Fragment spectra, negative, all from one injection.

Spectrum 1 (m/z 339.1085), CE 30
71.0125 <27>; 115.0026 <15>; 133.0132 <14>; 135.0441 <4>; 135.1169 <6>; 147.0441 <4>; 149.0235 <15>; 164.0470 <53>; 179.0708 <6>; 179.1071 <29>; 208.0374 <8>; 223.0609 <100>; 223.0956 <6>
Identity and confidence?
C16H19O8-; most likely C16H20O8 as [M-H]-. No structure assigned. The spectrum may be mixed. RT = 396 s.
Peak formulas, by exact mass: 71.0125 = C3H3O2-; 115.0026 = C4H3O4-; 133.0132 = C4H5O5-; 135.0441 = C8H7O2-; 135.1169 = C10H15-; 149.0235 = C8H5O3-; 179.0708 = C10H11O3-; 179.1071 = C11H15O2-; 223.0609 = C11H11O5-; 223.0956 = C12H15O4-

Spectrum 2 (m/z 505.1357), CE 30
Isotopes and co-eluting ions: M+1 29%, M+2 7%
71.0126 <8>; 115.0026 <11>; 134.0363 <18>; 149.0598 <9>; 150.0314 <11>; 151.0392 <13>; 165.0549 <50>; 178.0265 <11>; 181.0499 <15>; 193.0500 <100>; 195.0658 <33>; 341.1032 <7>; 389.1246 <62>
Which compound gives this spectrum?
Tentatively Feruloylmalate(4-O-8)Coniferyl alcohol-2, COc1cc(C(O)C(CO)Oc2ccc(C=CC(=O)OC(CC(=O)O)C(=O)O)cc2OC)ccc1O (C24H26O12, [M-H]-). RT = 397 s.
Ranked candidates for C24H26O12 [M-H]-: Feruloylmalate(4-O-8)Coniferyl alcohol-2, COc1cc(C(O)C(CO)Oc2ccc(C=CC(=O)OC(CC(=O)O)C(=O)O)cc2OC)ccc1O: 0.65; other: 0.35
Peak formulas, by exact mass: 71.0126 = C3H3O2-; 115.0026 = C4H3O4-; 149.0598 = C9H9O2-; 151.0392 = C8H7O3-; 165.0549 = C9H9O3-; 181.0499 = C9H9O4-; 193.0500 = C10H9O4-; 195.0658 = C10H11O4-

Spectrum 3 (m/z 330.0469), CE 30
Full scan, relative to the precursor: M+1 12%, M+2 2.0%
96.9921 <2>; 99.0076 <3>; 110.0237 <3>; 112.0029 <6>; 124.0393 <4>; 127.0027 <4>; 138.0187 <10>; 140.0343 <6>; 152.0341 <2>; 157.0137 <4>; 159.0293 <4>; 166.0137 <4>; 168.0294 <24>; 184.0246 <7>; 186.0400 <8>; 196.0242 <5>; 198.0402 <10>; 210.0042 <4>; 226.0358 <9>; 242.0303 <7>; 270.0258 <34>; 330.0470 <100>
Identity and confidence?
Fragments with one fitting formula: 140.0343 C6H6NO3-, 127.0027 C5H3O4-, 112.0029 C4H2NO3-, 110.0237 C5H4NO2-, 99.0076 C4H3O3-. No formula scored well. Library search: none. RT = 397 s

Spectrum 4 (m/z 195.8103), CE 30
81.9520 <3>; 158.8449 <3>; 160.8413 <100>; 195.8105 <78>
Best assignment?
Likely inorganic or metal-containing ion. This scan alone may not settle the call. RT = 398 s

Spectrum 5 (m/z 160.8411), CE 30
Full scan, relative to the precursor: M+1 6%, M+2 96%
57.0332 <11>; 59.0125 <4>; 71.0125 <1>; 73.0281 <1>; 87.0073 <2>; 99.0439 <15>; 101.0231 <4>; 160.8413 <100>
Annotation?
No formula scored well. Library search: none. RT = 398 s

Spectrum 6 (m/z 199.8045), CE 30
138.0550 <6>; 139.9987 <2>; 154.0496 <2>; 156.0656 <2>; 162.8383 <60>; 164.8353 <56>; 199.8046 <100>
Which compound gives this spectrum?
Likely inorganic or metal-containing ion. This scan alone may not settle the call. RT = 398 s

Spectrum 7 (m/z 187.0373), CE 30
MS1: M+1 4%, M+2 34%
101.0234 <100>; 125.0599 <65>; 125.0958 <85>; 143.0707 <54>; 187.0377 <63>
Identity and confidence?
Likely inorganic or metal-containing ion. This scan alone may not settle the call. RT = 399 s

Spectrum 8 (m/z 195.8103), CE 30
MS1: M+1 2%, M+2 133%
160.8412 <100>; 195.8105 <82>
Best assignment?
Likely inorganic or metal-containing ion. RT = 401 s

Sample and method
Species: Arabidopsis thaliana
Instrument: Thermo Q Exactive HF hybrid Orbitrap
Sample: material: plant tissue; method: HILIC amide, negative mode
Project: Arabidopsis Nit1 knockout metabolomics
Repository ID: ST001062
